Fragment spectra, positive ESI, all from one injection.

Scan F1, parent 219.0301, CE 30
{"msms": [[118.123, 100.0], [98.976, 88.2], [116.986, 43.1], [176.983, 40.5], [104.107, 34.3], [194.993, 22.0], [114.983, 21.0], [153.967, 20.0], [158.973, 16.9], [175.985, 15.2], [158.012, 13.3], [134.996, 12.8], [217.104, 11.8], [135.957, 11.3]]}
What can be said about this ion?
Neutral losses: C3H6 to 176.983. The spectrum may be mixed. It comes off at 1.6 min.

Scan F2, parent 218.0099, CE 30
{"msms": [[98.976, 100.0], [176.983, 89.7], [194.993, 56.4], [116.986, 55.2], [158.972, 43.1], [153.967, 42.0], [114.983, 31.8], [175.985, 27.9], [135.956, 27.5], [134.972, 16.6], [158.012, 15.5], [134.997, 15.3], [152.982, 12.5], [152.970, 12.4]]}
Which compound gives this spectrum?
Reads as inorganic or metal-containing ion. The spectrum may be mixed. It comes off at 1.6 min.

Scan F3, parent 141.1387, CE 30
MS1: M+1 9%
{"msms": [[141.139, 100.0, "C8H17N2+ (precursor)"], [58.066, 46.6, "C3H8N+ loss of C5H9N"], [102.128, 33.1, "C6H16N+ loss of C2HN"], [72.082, 18.9, "C4H10N+ loss of C4H7N"], [84.081, 13.0, "C5H10N+ loss of C3H7N"], [56.050, 8.6, "C3H6N+ loss of C5H11N"], [139.123, 7.5], [60.082, 3.9, "C3H10N+ loss of C5H7N"], [70.066, 3.7, "C4H8N+ loss of C4H9N"], [57.071, 3.4, "C4H9+ loss of C4H8N2"], [116.972, 3.1], [98.985, 3.0], [86.097, 2.5, "C5H12N+ loss of C3H5N"], [124.112, 2.4, "C8H14N+ loss of NH3"]]}
What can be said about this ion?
Ion C8H17N2+, likely [M+H]+ of C8H16N2; structure open. It comes off at 1.6 min.

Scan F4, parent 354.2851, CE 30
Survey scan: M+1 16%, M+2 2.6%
{"msms": [[103.076, 100.0, "C5H11O2+"], [59.050, 13.7, "C3H7O+"], [87.045, 10.2, "C4H7O2+"], [104.079, 9.4], [101.096, 7.9, "C6H13O+"], [92.078, 4.8], [348.021, 4.2], [95.056, 4.1]]}
Best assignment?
Ion C17H40NO6+, likely [M+NH4]+ of C17H36O6; structure open. Likely class: Organooxygen compounds. This scan alone may not settle the call. It comes off at 1.6 min.
Candidates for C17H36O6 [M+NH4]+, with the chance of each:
0.38 CCCCOCCOCCOCOCCOCCOCCCC
0.62 not listed

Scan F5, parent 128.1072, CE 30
{"msms": [[58.066, 100.0, "C3H8N+ loss of C4H6O"], [88.113, 42.8], [70.066, 27.9, "C4H8N+ loss of C3H6O"], [56.050, 20.1, "C3H6N+ loss of C4H8O"], [98.985, 8.0], [128.107, 7.2, "C7H14NO+ (precursor)"], [99.081, 6.4, "C6H11O+ loss of CH3N"], [72.082, 5.4, "C4H10N+ loss of C3H4O"], [110.097, 4.7, "C7H12N+ loss of H2O"], [86.097, 4.3, "C5H12N+ loss of C2H2O"], [59.069, 4.0], [125.107, 3.9], [88.076, 3.9], [84.081, 3.7]]}
Identity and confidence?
Ion C7H14NO+, likely [M+H]+ of C7H13NO; structure open. The spectrum may be mixed. It comes off at 1.6 min.

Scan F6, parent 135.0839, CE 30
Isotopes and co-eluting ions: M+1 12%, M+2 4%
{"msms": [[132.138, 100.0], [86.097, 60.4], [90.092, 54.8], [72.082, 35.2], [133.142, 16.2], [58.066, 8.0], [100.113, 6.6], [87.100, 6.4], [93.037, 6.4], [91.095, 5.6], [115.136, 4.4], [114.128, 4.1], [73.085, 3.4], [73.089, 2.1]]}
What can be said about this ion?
Low-mass fragments fit 72.082 C4H10N+. It comes off at 1.7 min.

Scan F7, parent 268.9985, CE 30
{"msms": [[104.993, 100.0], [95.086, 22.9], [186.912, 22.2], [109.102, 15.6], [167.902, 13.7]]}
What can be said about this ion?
Reads as salt cluster ion (C6H9O6Na4+). This scan alone may not settle the call. The spectrum may be mixed. It comes off at 1.7 min.

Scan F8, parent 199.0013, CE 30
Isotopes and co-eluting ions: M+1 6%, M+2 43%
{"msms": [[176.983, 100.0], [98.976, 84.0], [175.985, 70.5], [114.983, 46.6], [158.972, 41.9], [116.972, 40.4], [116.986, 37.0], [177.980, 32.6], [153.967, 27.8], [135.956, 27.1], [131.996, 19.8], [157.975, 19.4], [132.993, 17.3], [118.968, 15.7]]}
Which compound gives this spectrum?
Reads as inorganic or metal-containing ion. It comes off at 1.7 min.

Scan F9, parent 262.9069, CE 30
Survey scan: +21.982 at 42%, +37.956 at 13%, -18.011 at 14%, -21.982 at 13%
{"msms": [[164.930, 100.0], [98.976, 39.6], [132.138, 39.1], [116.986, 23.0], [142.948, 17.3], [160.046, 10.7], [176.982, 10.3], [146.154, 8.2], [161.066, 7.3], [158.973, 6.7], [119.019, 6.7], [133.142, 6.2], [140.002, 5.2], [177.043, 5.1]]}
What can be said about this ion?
Neutral losses: H3PO4 to 164.930. It comes off at 1.7 min.

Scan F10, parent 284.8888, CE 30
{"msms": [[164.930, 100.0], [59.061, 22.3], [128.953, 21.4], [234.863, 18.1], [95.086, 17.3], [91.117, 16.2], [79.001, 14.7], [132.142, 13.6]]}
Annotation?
Reads as inorganic or metal-containing ion. The spectrum may be mixed. It comes off at 1.7 min.

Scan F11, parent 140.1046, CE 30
{"msms": [[58.066, 100.0, "C3H8N+ loss of C3H7NaO"], [72.082, 37.9, "C4H10N+ loss of C2H5NaO"], [84.081, 25.7, "C5H10N+ loss of CH5NaO"], [56.050, 17.9, "C3H6N+ loss of C3H9NaO"], [102.128, 11.6], [70.066, 7.9, "C4H8N+ loss of C2H7NaO"], [57.071, 7.1, "C4H9+ loss of C2H6NNaO"], [116.972, 6.9], [98.985, 4.8], [86.097, 4.2, "C5H12N+ loss of CH3NaO"], [98.976, 4.1], [124.112, 4.1], [59.069, 3.7], [138.128, 3.6]]}
Which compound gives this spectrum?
Tentative composition C6H15NNaO+. The spectrum may be mixed. It comes off at 1.7 min.
Candidates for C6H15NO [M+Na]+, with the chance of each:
0.15 N,N-Diethylethanolamine, CCN(CC)CCO
0.85 not listed

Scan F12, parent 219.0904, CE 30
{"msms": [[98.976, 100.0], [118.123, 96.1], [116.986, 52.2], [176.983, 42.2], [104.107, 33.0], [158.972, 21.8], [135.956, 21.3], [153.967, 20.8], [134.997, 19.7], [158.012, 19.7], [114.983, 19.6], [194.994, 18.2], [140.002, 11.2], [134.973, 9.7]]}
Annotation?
Low-mass fragments fit 118.123 C6H16NO+, 104.107 C5H14NO+. The spectrum may be mixed. It comes off at 1.7 min.

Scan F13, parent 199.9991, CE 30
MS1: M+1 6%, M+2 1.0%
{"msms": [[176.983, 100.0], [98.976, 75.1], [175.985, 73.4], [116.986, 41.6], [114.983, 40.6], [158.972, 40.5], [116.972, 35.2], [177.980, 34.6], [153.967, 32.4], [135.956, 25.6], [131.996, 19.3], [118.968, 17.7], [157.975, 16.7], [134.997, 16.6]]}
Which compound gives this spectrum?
Reads as inorganic or metal-containing ion. It comes off at 1.7 min.

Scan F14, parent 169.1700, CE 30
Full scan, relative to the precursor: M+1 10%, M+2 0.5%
{"msms": [[169.170, 100.0, "C10H21N2+ (precursor)"], [141.127, 73.2], [111.092, 71.0, "C6H11N2+ loss of C4H10"], [123.117, 65.9, "C9H15+ loss of CH6N2"], [86.097, 35.3, "C5H12N+ loss of C5H9N"], [89.072, 26.9], [83.086, 22.6, "C6H11+ loss of C4H10N2"], [72.045, 17.8], [110.097, 16.2, "C7H12N+ loss of C3H9N"], [72.082, 15.5, "C4H10N+ loss of C6H11N"], [100.113, 13.7, "C6H14N+ loss of C4H7N"], [112.112, 12.7, "C7H14N+ loss of C3H7N"], [167.155, 12.6], [84.081, 11.0, "C5H10N+ loss of C5H11N"]]}
Which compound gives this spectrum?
Tentative composition C10H21N2+. It comes off at 1.7 min.

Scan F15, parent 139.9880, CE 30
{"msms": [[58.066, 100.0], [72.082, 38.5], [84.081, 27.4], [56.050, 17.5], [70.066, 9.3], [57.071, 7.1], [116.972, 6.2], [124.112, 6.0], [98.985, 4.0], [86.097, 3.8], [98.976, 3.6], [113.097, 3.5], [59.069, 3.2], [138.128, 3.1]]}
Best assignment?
Unknown. The spectrum may be mixed. It comes off at 1.7 min.

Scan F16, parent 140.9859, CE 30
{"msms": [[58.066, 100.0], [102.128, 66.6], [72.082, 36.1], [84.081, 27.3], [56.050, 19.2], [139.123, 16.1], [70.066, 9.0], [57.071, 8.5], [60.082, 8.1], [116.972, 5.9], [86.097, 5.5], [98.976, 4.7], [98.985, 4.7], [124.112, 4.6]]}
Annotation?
No annotation. The spectrum may be mixed. It comes off at 1.7 min.

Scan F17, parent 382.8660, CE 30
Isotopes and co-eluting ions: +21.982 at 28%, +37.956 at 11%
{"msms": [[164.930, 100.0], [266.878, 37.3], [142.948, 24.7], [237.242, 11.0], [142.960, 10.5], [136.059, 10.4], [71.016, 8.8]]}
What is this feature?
Reads as inorganic or metal-containing ion. It comes off at 1.7 min.

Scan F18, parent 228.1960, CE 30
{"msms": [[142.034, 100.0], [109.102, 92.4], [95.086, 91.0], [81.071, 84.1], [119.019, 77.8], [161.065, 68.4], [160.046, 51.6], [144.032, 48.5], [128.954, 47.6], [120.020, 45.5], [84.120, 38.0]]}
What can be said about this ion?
Tentative composition C13H26NO2+. The spectrum may be mixed. It comes off at 1.8 min.

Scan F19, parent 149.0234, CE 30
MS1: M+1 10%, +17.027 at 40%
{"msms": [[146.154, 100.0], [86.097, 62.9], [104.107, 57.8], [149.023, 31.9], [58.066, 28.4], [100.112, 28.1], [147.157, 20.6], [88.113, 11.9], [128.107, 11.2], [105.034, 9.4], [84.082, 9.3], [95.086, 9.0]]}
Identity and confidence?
Not annotated. It comes off at 1.8 min.

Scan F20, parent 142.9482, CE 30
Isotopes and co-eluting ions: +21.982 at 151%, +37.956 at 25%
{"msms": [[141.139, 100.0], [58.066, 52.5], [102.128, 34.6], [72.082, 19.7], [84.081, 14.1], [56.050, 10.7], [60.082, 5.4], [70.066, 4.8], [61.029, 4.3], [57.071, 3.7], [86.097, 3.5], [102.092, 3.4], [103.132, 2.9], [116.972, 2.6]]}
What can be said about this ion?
No confident match or formula. It comes off at 1.8 min.

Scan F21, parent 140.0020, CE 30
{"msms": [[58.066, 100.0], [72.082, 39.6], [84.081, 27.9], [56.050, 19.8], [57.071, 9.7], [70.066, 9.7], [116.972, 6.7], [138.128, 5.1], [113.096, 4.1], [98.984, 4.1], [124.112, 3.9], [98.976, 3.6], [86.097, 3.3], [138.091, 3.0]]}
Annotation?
No annotation. The spectrum may be mixed. It comes off at 1.8 min.

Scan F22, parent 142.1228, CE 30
{"msms": [[58.066, 100.0, "C3H8N+ loss of C5H8O"], [102.128, 67.1], [72.082, 38.8, "C4H10N+ loss of C4H6O"], [84.081, 30.7, "C5H10N+ loss of C3H6O"], [56.050, 18.3, "C3H6N+ loss of C5H10O"], [142.123, 12.8, "C8H16NO+ (precursor)"], [60.082, 10.1, "C3H10N+ loss of C5H6O"], [70.066, 9.9, "C4H8N+ loss of C4H8O"], [102.092, 8.2, "C5H12NO+ loss of C3H4"], [61.029, 7.2], [139.123, 7.2], [57.071, 7.0, "C4H9+ loss of C4H7NO"], [116.972, 6.0], [103.131, 5.8]]}
Best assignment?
Ion C8H16NO+, likely [M+H]+ of C8H15NO; structure open. The spectrum may be mixed. It comes off at 1.8 min.

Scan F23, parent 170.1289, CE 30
{"msms": [[141.127, 100.0], [111.092, 86.2, "C6H11N2+ loss of C2H5NO"], [123.117, 80.9], [89.072, 36.8, "C3H9N2O+ loss of C5H7N"], [86.097, 34.8, "C5H12N+ loss of C3H4N2O"], [83.086, 33.5, "C6H11+ loss of C2H5N3O"], [72.045, 24.1, "C3H6NO+ loss of C5H10N2"], [72.082, 20.5, "C4H10N+ loss of C4H6N2O"], [110.097, 20.2, "C7H12N+ loss of CH4N2O"], [112.112, 19.9, "C7H14N+ loss of CH2N2O"], [100.113, 13.5, "C6H14N+ loss of C2H2N2O"], [70.066, 13.5, "C4H8N+"], [71.086, 13.2, "C5H11+ loss of C3H5N3O"], [84.081, 11.1, "C5H10N+ loss of C3H6N2O"]]}
What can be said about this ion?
Tentative composition C8H16N3O+. The spectrum may be mixed. It comes off at 1.8 min.

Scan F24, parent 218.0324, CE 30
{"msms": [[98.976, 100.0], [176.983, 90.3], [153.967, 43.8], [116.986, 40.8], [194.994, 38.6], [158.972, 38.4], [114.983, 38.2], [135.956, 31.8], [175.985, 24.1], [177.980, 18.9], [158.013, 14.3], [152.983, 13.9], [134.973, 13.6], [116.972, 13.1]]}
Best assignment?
Reads as inorganic or metal-containing ion. The spectrum may be mixed. It comes off at 1.8 min.

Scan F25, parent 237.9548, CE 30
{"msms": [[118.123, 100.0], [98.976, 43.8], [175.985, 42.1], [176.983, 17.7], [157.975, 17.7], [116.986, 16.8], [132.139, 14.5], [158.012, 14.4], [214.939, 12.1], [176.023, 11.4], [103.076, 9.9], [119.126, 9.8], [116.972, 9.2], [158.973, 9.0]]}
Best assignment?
No confident match or formula. The spectrum may be mixed. It comes off at 1.8 min.

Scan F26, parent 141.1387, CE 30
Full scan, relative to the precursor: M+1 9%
{"msms": [[141.138, 100.0, "C8H17N2+ (precursor)"], [58.066, 49.7, "C3H8N+ loss of C5H9N"], [102.128, 32.1, "C6H16N+ loss of C2HN"], [72.082, 18.5, "C4H10N+ loss of C4H7N"], [84.081, 12.9, "C5H10N+ loss of C3H7N"], [56.050, 8.8, "C3H6N+ loss of C5H11N"], [139.123, 8.2], [70.066, 4.8, "C4H8N+ loss of C4H9N"], [60.082, 4.0, "C3H10N+ loss of C5H7N"], [57.071, 3.6, "C4H9+ loss of C4H8N2"], [116.972, 3.0], [124.112, 2.9, "C8H14N+ loss of NH3"], [86.097, 2.5, "C5H12N+ loss of C3H5N"], [98.976, 2.2]]}
Which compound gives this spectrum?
Ion C8H17N2+, likely [M+H]+ of C8H16N2; structure open. It comes off at 1.8 min.

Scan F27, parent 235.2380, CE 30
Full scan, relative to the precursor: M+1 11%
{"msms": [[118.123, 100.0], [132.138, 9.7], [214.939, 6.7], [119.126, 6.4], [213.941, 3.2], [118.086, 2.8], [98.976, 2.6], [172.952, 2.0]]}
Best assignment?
The ion at 118.123 would be the monomer if this is a proton-bound dimer. Low-mass fragments fit 132.138 C7H18NO+, 118.123 C6H16NO+. It comes off at 1.8 min.

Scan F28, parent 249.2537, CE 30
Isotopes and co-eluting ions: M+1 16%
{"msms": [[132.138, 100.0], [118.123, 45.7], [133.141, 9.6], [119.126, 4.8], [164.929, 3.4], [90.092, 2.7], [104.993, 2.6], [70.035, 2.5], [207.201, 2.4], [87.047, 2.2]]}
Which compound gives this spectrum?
Low-mass fragments fit 132.138 C7H18NO+, 118.123 C6H16NO+. It comes off at 1.8 min.

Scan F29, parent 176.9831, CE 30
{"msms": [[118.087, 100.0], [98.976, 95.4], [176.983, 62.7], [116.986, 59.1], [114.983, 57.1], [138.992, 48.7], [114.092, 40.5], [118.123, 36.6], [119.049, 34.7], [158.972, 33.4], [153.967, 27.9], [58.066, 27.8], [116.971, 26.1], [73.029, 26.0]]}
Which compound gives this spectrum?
No confident match or formula. The spectrum may be mixed. It comes off at 1.8 min.

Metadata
Species: Homo sapiens
MS platform: Thermo Q Exactive Orbitrap
Strain: K562
Genotype: IFITM3 overexpression
Material: cultured cells
Run details: chromatography: Reversed phase; ACQUITY UPLC HSS T3 (150 x 2.1mm,1.8um); group: K562 Oe-IFITM3
Study: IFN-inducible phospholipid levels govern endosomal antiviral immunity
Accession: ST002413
